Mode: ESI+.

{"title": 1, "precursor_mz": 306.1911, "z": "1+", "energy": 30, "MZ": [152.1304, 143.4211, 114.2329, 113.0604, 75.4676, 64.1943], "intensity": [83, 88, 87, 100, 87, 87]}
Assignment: The ion is C14H28NO6+. A better scan would help confirm this. Much of the strong signal is not assigned to this ion. Retention 359 s.

{"title": 2, "precursor_mz": 386.2538, "energy": 30, "MZ": [172.1040, 161.1337, 126.8433, 102.1275, 97.0645, 88.1120], "intensity": [25, 33, 28, 58, 28, 100], "ion": ["", "", "", "C6H16N+", "C6H9O+", "C5H14N+"]}
Assignment: Best ion formula, uncertain: C20H36NO6+. This ion alone may not settle the call. The spectrum may be mixed. Retention 358 s.

{"title": 3, "precursor_mz": 404.2643, "energy": 30, "MZ": [347.1886, 102.1279, 99.0438, 88.1120], "intensity": [26, 25, 34, 100], "ion": ["", "C6H16N+", "C5H7O2+", "C5H14N+"]}
Assignment: Best ion formula, uncertain: C20H38NO7+. A better scan would help confirm this. Retention 357 s.

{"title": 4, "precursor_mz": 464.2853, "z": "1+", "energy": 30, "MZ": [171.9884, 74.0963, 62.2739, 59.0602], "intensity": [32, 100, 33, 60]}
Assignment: Best ion formula, uncertain: C22H42NO9+. This ion alone may not settle the call. Retention 356 s.

{"title": 5, "precursor_mz": 318.1911, "z": "1+", "energy": 30, "MZ": [305.1547, 276.0416, 157.0862, 115.0756, 113.0598, 99.0439, 97.0646, 63.9598, 57.0162], "intensity": [33, 32, 50, 44, 72, 100, 63, 28, 31], "ion": ["", "", "C8H13O3+ (loss of C7H15NO3)", "C6H11O2+", "C6H9O2+", "C5H7O2+", "C6H9O+", "", ""]}
Assignment: Best ion formula, uncertain: C15H28NO6+. Retention 359 s.

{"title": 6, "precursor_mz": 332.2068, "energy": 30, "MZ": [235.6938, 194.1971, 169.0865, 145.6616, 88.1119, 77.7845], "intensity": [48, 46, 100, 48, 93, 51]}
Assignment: Best ion formula, uncertain: C16H30NO6+. A better scan would help confirm this. Retention 359 s.

{"title": 7, "precursor_mz": 376.2693, "energy": 30, "MZ": [281.1292, 121.1014, 111.0445, 101.0592, 99.0439, 98.0505, 97.0648, 88.1122, 71.9723, 60.0808, 59.0604], "intensity": [31, 37, 30, 36, 69, 34, 59, 100, 35, 42, 46], "ion": ["", "C9H13+", "C6H7O2+", "C5H9O2+", "C5H7O2+", "", "C6H9O+", "C5H14N+", "", "C3H10N+", ""]}
Assignment: Best ion formula, uncertain: C19H38NO6+. A better scan would help confirm this. The spectrum may be mixed. Retention 357 s.

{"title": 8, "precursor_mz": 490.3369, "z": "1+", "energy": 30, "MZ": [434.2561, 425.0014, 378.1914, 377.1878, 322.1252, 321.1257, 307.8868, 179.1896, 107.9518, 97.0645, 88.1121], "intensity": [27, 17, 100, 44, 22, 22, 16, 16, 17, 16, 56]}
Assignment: Low-mass fragments fit 97.0645 C6H9O+, 88.1121 C5H14N+. The spectrum may be mixed. Retention 360 s.

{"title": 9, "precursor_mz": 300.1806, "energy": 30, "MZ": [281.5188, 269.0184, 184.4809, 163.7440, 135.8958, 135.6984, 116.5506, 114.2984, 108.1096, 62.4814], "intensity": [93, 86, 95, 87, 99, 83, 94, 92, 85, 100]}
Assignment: Best ion formula, uncertain: C15H26NO5+. A better scan would help confirm this. Much of the strong signal is not assigned to this ion. Retention 356 s.

{"title": 10, "precursor_mz": 808.5127, "z": "1+", "energy": 30, "MZ": [757.9000, 676.1589, 625.4839, 619.4768, 335.2600, 185.0769, 184.0732, 104.1067, 97.0656], "intensity": [4, 4, 9, 4, 4, 6, 100, 4, 4], "ion": ["", "", "", "", "", "", "C5H15NO4P+", "C5H14NO+", ""]}
Assignment: C44H75NO10P+; most likely C44H74NO10P as [M+H]+. No structure assigned. Likely class: Glycerophospholipids. Retention 356 s.

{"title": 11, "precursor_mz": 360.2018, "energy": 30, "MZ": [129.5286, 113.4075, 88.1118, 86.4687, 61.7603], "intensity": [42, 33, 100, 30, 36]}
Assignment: Best ion formula, uncertain: C17H30NO7+. This ion alone may not settle the call. Much of the strong signal is not assigned to this ion. The spectrum may be mixed. Retention 356 s.

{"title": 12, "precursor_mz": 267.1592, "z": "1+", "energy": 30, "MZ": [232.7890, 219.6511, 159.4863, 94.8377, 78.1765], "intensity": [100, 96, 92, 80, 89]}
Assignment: Best ion formula, uncertain: C15H23O4+. A better scan would help confirm this. Much of the strong signal is not assigned to this ion. The spectrum may be mixed. Retention 356 s.

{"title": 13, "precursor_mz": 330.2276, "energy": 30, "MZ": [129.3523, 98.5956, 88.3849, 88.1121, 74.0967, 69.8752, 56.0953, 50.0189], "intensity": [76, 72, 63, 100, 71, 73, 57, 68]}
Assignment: Best ion formula, uncertain: C17H32NO5+. Much of the strong signal is not assigned to this ion. The spectrum may be mixed. Retention 359 s.

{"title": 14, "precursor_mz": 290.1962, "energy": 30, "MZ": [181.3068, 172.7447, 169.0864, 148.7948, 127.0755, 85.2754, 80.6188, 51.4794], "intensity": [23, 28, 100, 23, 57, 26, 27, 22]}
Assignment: Best ion formula, uncertain: C14H28NO5+. A better scan would help confirm this. Much of the strong signal is not assigned to this ion. The spectrum may be mixed. Retention 356 s.

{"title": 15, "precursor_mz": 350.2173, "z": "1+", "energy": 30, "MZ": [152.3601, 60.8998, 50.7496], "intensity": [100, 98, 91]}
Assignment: The ion is C16H32NO7+. A better scan would help confirm this. Much of the strong signal is not assigned to this ion. Retention 359 s.

{"title": 16, "precursor_mz": 402.2851, "energy": 30, "MZ": [324.1958, 121.1019, 102.1277, 88.1121, 57.0798], "intensity": [24, 33, 42, 100, 25], "ion": ["", "C9H13+", "C6H16N+", "C5H14N+", ""]}
Assignment: Best ion formula, uncertain: C21H40NO6+. The spectrum may be mixed. Retention 359 s.

{"title": 17, "precursor_mz": 478.3890, "energy": 30, "MZ": [284.9912, 109.0646, 88.1118, 54.2777], "intensity": [9, 9, 100, 8], "ion": ["", "C7H9O+", "C5H14N+", ""]}
Assignment: The ion is C29H52NO4+. Likely class: Steroids and steroid derivatives. The spectrum may be mixed. Retention 359 s.

{"title": 18, "precursor_mz": 279.1591, "z": "1+", "energy": 30, "MZ": [149.0232, 148.5356, 90.8009, 89.6871, 89.5676, 80.3976, 71.6851, 60.0407], "intensity": [100, 4, 4, 4, 4, 4, 4, 4], "ion": ["C8H5O3+ (loss of C8H18O)", "", "", "", "", "", "", ""]}
Assignment: The ion is C16H23O4+. Likely class: Benzene and substituted derivatives. A better scan would help confirm this. Retention 359 s.
Structure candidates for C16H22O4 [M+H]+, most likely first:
- Dibutyl phthalate, CCCCOC(=O)c1ccccc1C(=O)OCCCC, p=0.29
- Diisobutyl phthalate, CC(C)COC(=O)c1ccccc1C(=O)OCC(C)C, p=0.08
- Octyl hydrogen phthalate, CCCCCCCCOC(=O)c1ccccc1C(=O)O, p=0.05
- not listed, p=0.58

{"title": 19, "precursor_mz": 812.5237, "z": "1+", "energy": 30, "MZ": [184.0731, 125.0005, 86.0961], "intensity": [100, 2, 4], "ion": ["C5H15NO4P+", "", ""]}
Assignment: Best ion formula, uncertain: C47H75NO8P+. Retention 356 s.

{"title": 20, "precursor_mz": 330.1913, "energy": 30, "MZ": [185.0753, 88.1117, 74.0966, 59.0600], "intensity": [48, 100, 53, 57], "ion": ["", "C5H14N+", "C4H12N+", ""]}
Assignment: Best ion formula, uncertain: C16H28NO6+. A better scan would help confirm this. The spectrum may be mixed. Retention 357 s.

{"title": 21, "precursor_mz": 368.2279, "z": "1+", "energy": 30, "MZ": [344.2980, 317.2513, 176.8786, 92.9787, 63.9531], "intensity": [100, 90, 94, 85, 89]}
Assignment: Best ion formula, uncertain: C16H34NO8+. This ion alone may not settle the call. Much of the strong signal is not assigned to this ion. Retention 357 s.

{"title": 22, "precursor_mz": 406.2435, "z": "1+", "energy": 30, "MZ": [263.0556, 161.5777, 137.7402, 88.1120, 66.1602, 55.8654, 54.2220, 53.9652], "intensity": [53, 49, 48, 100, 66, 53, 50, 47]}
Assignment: Best ion formula, uncertain: C19H36NO8+. A better scan would help confirm this. Much of the strong signal is not assigned to this ion. Retention 357 s.

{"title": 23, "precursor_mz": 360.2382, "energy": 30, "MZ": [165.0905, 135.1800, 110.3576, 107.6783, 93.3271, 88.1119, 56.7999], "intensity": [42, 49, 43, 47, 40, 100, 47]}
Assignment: Best ion formula, uncertain: C18H34NO6+. A better scan would help confirm this. Much of the strong signal is not assigned to this ion. The spectrum may be mixed. Retention 359 s.

{"title": 24, "precursor_mz": 420.2592, "z": "1+", "energy": 30, "MZ": [123.0802, 115.0752, 113.0596, 111.0805, 102.1277, 101.0594, 99.0438, 97.0647, 88.1119, 85.1006, 74.0963, 71.0855, 60.0807, 59.0603], "intensity": [39, 40, 37, 32, 36, 36, 66, 63, 100, 21, 56, 29, 36, 85], "ion": ["C8H11O+", "C6H11O2+", "C6H9O2+", "C7H11O+", "", "C5H9O2+", "C5H7O2+", "C6H9O+", "", "C6H13+", "", "C5H11+", "", ""]}
Assignment: Best ion formula, uncertain: C20H38NO8+. Retention 356 s.

{"title": 25, "precursor_mz": 311.1463, "z": "1+", "energy": 30, "MZ": [311.1467, 123.0797, 123.0414, 97.9324], "intensity": [93, 71, 100, 55], "ion": ["precursor", "C8H11O+ (loss of C6H13NaO5)", "C5H8NaO2+ (loss of C9H16O4)", ""]}
Assignment: Best ion formula, uncertain: C14H24NaO6+. This ion alone may not settle the call. The spectrum may be mixed. Retention 356 s.

{"title": 26, "precursor_mz": 332.2432, "energy": 30, "MZ": [263.7829, 169.0854, 150.0882, 99.0435, 97.0647, 88.1121, 85.8782], "intensity": [59, 99, 56, 69, 70, 100, 50], "ion": ["", "C9H13O3+ (loss of C8H21NO2)", "", "C5H7O2+", "C6H9O+", "C5H14N+", ""]}
Assignment: Best ion formula, uncertain: C17H34NO5+. The spectrum may be mixed. Retention 358 s.

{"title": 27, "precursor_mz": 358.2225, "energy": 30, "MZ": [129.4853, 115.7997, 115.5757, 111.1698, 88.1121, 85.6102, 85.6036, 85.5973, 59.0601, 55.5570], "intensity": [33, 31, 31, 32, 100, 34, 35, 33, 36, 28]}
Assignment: Best ion formula, uncertain: C18H32NO6+. A better scan would help confirm this. Much of the strong signal is not assigned to this ion. The spectrum may be mixed. Retention 357 s.

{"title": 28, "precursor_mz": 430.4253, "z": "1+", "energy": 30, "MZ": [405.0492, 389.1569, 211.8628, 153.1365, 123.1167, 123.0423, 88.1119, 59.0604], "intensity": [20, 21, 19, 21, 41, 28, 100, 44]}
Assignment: Best ion formula, uncertain: C26H56NO3+. A better scan would help confirm this. Much of the strong signal is not assigned to this ion. The spectrum may be mixed. Retention 358 s.

{"title": 29, "precursor_mz": 790.5596, "z": "1+", "energy": 30, "MZ": [385.7337, 271.1255, 197.9732, 185.0774, 184.0731, 184.0524, 116.0588], "intensity": [3, 3, 3, 5, 100, 4, 3], "ion": ["", "", "", "", "C5H15NO4P+", "", ""]}
Assignment: A weak lead: PC 34:2;O2, C42H80NO10P, [M+H]+. Retention 355 s.

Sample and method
Source: Caenorhabditis elegans
Mass spectrometer: Thermo Orbitrap ID-X Tribrid
Time: day 1 adult
Method: positive mode lipidomics, C18
Material: whole worms (day 1 adults)
Genotype: osm-8(dr170) mutant
Medium: NGM plates with OP50, 51 mM NaCl
Run details: sample source: C.Elegans tissue
Title: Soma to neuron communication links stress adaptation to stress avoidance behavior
